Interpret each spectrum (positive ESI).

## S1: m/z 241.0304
strong (>30%): 151.984 [C3H6NO2S2+ loss of C3H7NO2] 126.066 120.011 [C3H6NO2S+] 122.027 [C3H8NO2S+] 196.081 74.024 [C2H4NO2+] 61.040 223.069
medium (5-30%): 241.032 [precursor] 168.088 165.065 84.081 [C5H10N+] 181.025 58.066 [C3H8N+] 152.032 186.989 62.982 196.097
Assignment: [M+H]+ of C6H12N2O4S2; best candidate, uncertain: Cystine, NC(CSSCC(N)C(=O)O)C(=O)O. Class: Carboxylic acids and derivatives. Elutes at 0.3 min.
Ranked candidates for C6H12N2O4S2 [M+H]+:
Cystine, NC(CSSCC(N)C(=O)O)C(=O)O 58%
other 42%

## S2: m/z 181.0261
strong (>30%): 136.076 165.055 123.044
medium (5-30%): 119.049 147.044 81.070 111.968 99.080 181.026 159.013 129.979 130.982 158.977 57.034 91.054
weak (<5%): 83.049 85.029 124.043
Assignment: Small ions: 57.034 C3H5O+. Elutes at 0.4 min.

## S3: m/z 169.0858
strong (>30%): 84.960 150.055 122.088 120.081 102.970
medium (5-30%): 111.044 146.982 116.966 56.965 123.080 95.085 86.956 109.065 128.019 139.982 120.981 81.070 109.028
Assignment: Neutral losses: CH2O2 to 123.080, C2H4O2 to 109.065, C2H2O3 to 95.085. Small ions: 123.080 C8H11O+, 120.081 C8H10N+, 111.044 C6H7O2+, 109.065 C7H9O+, 109.028 C6H5O2+, 95.085 C7H11+, 81.070 C6H9+. Commonly read as 120.081 (phenylalanine immonium), though other structures fit. Elutes at 0.7 min.

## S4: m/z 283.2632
strong (>30%): 89.060 133.086 239.150
medium (5-30%): 57.070 [C4H9+] 83.085 [C6H11+] 95.086 [C7H11+] 84.960 81.070 [C6H9+] 73.029 [C3H5O2+] 69.070 [C5H9+] 109.101 [C8H13+] 221.087 139.816
Assignment: Likely formula C18H34O2 ([M+H]+, ion C18H35O2+). Elutes at 2.1 min.

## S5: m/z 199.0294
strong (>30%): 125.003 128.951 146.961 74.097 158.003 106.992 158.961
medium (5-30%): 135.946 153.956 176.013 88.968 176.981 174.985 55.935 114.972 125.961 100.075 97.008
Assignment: Likely inorganic or metal-containing ion. Elutes at 2.9 min.

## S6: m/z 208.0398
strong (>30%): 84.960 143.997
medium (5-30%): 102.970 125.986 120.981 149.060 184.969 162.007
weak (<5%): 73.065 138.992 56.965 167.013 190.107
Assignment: Likely calcium adduct ion: CaC7H10N3O2+. Elutes at 2.9 min.

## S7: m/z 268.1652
strong (>30%): 134.097 [C9H12N+] 268.162 162.091 [C10H12NO+]
medium (5-30%): 197.128 [C10H17N2O2+ loss of C3H5NO] 239.139 [C12H19N2O3+ loss of CH3N] 59.050 [C3H7O+] 81.070 [C6H9+] 161.107 [C10H13N2+] 240.143 135.100 84.081 [C5H10N+] 123.116 [C9H15+] 117.091 [C6H13O2+] 249.146 163.095 108.846 95.086 [C7H11+] 58.077
Assignment: Likely formula C13H21N3O3 ([M+H]+, ion C13H22N3O3+). Class: Carboxylic acids and derivatives. This scan alone may not settle the call. Elutes at 3.0 min.

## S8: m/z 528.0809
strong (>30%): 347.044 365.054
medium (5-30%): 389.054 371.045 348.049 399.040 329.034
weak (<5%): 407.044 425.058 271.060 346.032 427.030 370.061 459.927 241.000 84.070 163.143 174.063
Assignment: Tentative formulas, best first: C21H22NO13S+ 0.46. Neutral losses: C5H7NO3 to 399.040. Elutes at 3.1 min.

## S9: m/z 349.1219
strong (>30%): 220.079 [C12H14NOS+]
medium (5-30%): 205.056 [C11H11NOS+•] 140.068 130.050 [C5H8NO3+] 221.082 349.122 [precursor]
weak (<5%): 84.044 159.105 345.322 206.204 100.911 114.973 206.061 81.919
Assignment: Likely formula C17H20N2O4S ([M+H]+, ion C17H21N2O4S+). Elutes at 3.4 min.

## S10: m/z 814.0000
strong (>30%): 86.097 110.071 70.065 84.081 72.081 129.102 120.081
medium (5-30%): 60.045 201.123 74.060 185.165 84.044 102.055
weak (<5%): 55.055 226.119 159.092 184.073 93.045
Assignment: Small ions: 129.102 C6H13N2O+, 120.081 C8H10N+, 110.071 C5H8N3+, 102.055 C4H8NO2+, 86.097 C5H12N+, 84.081 C5H10N+, 84.044 C4H6NO+, 74.060 C3H8NO+, 72.081 C4H10N+, 70.065 C4H8N+, 60.045 C2H6NO+. Commonly read as 120.081 (phenylalanine immonium), 110.071 (histidine immonium), 84.081 (lysine or pipecolate immonium), though other structures fit. Elutes at 4.5 min.

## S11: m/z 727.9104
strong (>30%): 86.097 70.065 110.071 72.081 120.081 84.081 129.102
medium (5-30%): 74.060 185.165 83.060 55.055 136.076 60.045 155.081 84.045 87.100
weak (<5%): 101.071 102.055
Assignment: Small ions: 136.076 C8H10NO+, 129.102 C6H13N2O+, 120.081 C8H10N+, 110.071 C5H8N3+, 86.097 C5H12N+, 84.081 C5H10N+, 84.045 C4H6NO+, 83.060 C4H7N2+, 74.060 C3H8NO+, 72.081 C4H10N+, 70.065 C4H8N+, 60.045 C2H6NO+, 55.055 C4H7+. Commonly read as 120.081 (phenylalanine immonium), 110.071 (histidine immonium), 86.097 (leucine or isoleucine immonium), though other structures fit. Elutes at 4.5 min.

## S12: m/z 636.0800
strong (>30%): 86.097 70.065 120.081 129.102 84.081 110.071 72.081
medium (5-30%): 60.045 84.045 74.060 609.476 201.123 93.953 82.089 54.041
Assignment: Small ions: 129.102 C6H13N2O+, 120.081 C8H10N+, 110.071 C5H8N3+, 86.097 C5H12N+, 84.081 C5H10N+, 84.045 C4H6NO+, 74.060 C3H8NO+, 72.081 C4H10N+, 70.065 C4H8N+, 60.045 C2H6NO+. Commonly read as 120.081 (phenylalanine immonium), 110.071 (histidine immonium), 86.097 (leucine or isoleucine immonium), though other structures fit. Elutes at 4.6 min.

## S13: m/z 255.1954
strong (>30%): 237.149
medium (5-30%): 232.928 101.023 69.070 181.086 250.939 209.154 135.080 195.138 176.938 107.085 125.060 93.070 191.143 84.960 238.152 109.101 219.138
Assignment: Ion formula probably C15H27O3+. Some main peaks are unassigned, so the spectrum may be mixed. Elutes at 4.7 min.

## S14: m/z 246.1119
strong (>30%): 204.102 [C12H14NO2+ loss of C2H2O] 246.113 [precursor] 225.128
medium (5-30%): 232.098 [C13H14NO3+ loss of CH2] 224.125 226.121 234.132 235.126 107.085 [C8H11+] 81.070 [C6H9+] 205.106 124.087 158.060 [C10H8NO+ loss of C4H8O2] 113.060 [C6H9O2+] 233.129
weak (<5%): 223.119 217.114 88.076 [C4H10NO+]
Assignment: Ion formula probably C14H16NO3+. Elutes at 4.9 min.

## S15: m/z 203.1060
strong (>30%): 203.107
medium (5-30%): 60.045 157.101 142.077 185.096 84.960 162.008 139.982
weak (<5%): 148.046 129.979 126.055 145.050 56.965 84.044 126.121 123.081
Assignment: Ion formula probably C13H15O2+. The call may need more than this one scan. Elutes at 5.2 min.

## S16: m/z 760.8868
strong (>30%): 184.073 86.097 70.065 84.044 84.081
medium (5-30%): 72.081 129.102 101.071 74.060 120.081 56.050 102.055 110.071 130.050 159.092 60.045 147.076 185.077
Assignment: Small ions: 159.092 C10H11N2+, 147.076 C5H11N2O3+, 130.050 C5H8NO3+, 129.102 C6H13N2O+, 120.081 C8H10N+, 110.071 C5H8N3+, 102.055 C4H8NO2+, 101.071 C4H9N2O+, 86.097 C5H12N+, 84.081 C5H10N+, 84.044 C4H6NO+, 74.060 C3H8NO+, 72.081 C4H10N+, 70.065 C4H8N+, 60.045 C2H6NO+, 56.050 C3H6N+. Commonly read as 84.081 (lysine or pipecolate immonium), 84.044 (glutamate or glutamine fragment), 70.065 (proline immonium), though other structures fit. Elutes at 5.2 min.

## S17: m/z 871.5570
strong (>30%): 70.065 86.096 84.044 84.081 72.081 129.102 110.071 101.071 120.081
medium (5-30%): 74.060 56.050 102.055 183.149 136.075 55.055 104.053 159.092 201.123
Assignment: Small ions: 159.092 C10H11N2+, 129.102 C6H13N2O+, 120.081 C8H10N+, 110.071 C5H8N3+, 102.055 C4H8NO2+, 101.071 C4H9N2O+, 86.096 C5H12N+, 84.081 C5H10N+, 84.044 C4H6NO+, 74.060 C3H8NO+, 72.081 C4H10N+, 70.065 C4H8N+, 56.050 C3H6N+, 55.055 C4H7+. Commonly read as 120.081 (phenylalanine immonium), 110.071 (histidine immonium), 86.096 (leucine or isoleucine immonium), though other structures fit. Elutes at 5.3 min.

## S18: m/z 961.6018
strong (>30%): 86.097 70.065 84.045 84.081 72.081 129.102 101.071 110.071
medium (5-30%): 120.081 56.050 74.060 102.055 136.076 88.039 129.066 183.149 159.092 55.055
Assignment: Small ions: 159.092 C10H11N2+, 136.076 C8H10NO+, 129.102 C6H13N2O+, 129.066 C5H9N2O2+, 120.081 C8H10N+, 110.071 C5H8N3+, 102.055 C4H8NO2+, 101.071 C4H9N2O+, 88.039 C3H6NO2+, 86.097 C5H12N+, 84.081 C5H10N+, 84.045 C4H6NO+, 74.060 C3H8NO+, 72.081 C4H10N+, 70.065 C4H8N+, 56.050 C3H6N+, 55.055 C4H7+. Commonly read as 120.081 (phenylalanine immonium), 110.071 (histidine immonium), 86.097 (leucine or isoleucine immonium), though other structures fit. Elutes at 5.6 min.

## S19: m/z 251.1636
strong (>30%): 251.164 [precursor] 195.102 [C11H15O3+ loss of C4H8] 57.070 [C4H9+]
medium (5-30%): 139.039 [C7H7O3+] 80.948 172.952
weak (<5%): 59.050 [C3H7O+] 190.963 67.054 [C5H7+] 107.085 95.086 93.070 196.105 91.925 173.132 248.934 84.960
Assignment: [M+H]+ of C15H22O3; best candidate, uncertain: 3,5-Di-Tert-Butyl-4-Hydroxybenzoic Acid, CC(C)(C)c1cc(C(=O)O)cc(C(C)(C)C)c1O. Elutes at 5.6 min.
Ranked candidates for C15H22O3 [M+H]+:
3,5-Di-Tert-Butyl-4-Hydroxybenzoic Acid, CC(C)(C)c1cc(C(=O)O)cc(C(C)(C)C)c1O 69%
other 31%

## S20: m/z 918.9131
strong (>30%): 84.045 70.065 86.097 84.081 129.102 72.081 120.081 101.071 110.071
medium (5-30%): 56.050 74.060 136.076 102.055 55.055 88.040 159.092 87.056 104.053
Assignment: Small ions: 159.092 C10H11N2+, 136.076 C8H10NO+, 129.102 C6H13N2O+, 120.081 C8H10N+, 110.071 C5H8N3+, 102.055 C4H8NO2+, 101.071 C4H9N2O+, 88.040 C3H6NO2+, 87.056 C3H7N2O+, 86.097 C5H12N+, 84.081 C5H10N+, 84.045 C4H6NO+, 74.060 C3H8NO+, 72.081 C4H10N+, 70.065 C4H8N+, 56.050 C3H6N+, 55.055 C4H7+. Commonly read as 136.076 (tyrosine immonium), 120.081 (phenylalanine immonium), 110.071 (histidine immonium), though other structures fit. Elutes at 5.7 min.

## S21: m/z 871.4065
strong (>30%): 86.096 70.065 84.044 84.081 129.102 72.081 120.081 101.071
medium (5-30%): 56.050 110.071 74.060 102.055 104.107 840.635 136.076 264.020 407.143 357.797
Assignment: Small ions: 136.076 C8H10NO+, 129.102 C6H13N2O+, 120.081 C8H10N+, 110.071 C5H8N3+, 104.107 C5H14NO+, 102.055 C4H8NO2+, 101.071 C4H9N2O+, 86.096 C5H12N+, 84.081 C5H10N+, 84.044 C4H6NO+, 74.060 C3H8NO+, 72.081 C4H10N+, 70.065 C4H8N+, 56.050 C3H6N+. Commonly read as 120.081 (phenylalanine immonium), 110.071 (histidine immonium), 86.096 (leucine or isoleucine immonium), though other structures fit. Elutes at 5.7 min.

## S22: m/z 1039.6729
strong (>30%): 184.073 [C5H15NO4P+]
medium (5-30%): 104.107 [C5H14NO+] 86.096 [C5H12N+] 70.065 [C4H8N+] 84.081 [C5H10N+] 146.982 129.102 [C6H13N2O+] 84.044 [C4H6NO+]
weak (<5%): 72.081 [C4H10N+] 185.077 101.071 74.060 120.081 110.071 542.321 462.529 177.061 330.668
Assignment: Ion formula probably C52H101N2O14P2+. Class: Glycerophospholipids. Elutes at 6.0 min.

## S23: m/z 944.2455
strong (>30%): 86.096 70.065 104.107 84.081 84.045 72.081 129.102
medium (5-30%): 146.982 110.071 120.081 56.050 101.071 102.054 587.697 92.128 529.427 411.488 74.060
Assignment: Small ions: 129.102 C6H13N2O+, 120.081 C8H10N+, 110.071 C5H8N3+, 104.107 C5H14NO+, 102.054 C4H8NO2+, 101.071 C4H9N2O+, 86.096 C5H12N+, 84.081 C5H10N+, 84.045 C4H6NO+, 74.060 C3H8NO+, 72.081 C4H10N+, 70.065 C4H8N+, 56.050 C3H6N+. Commonly read as 104.107 (choline), 86.096 (leucine or isoleucine immonium), 84.081 (lysine or pipecolate immonium), though other structures fit. Elutes at 6.0 min.

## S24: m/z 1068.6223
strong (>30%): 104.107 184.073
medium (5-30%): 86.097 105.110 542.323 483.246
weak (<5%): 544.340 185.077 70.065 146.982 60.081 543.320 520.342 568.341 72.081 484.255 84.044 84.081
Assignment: Small ions: 104.107 C5H14NO+, 86.097 C5H12N+. Commonly read as 104.107 (choline), though other structures fit. Elutes at 6.1 min.

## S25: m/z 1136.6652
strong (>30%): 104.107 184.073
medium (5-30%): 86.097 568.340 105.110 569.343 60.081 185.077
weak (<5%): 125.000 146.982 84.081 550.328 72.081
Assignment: Small ions: 104.107 C5H14NO+, 86.097 C5H12N+, 60.081 C3H10N+. Commonly read as 104.107 (choline), though other structures fit. Elutes at 6.1 min.
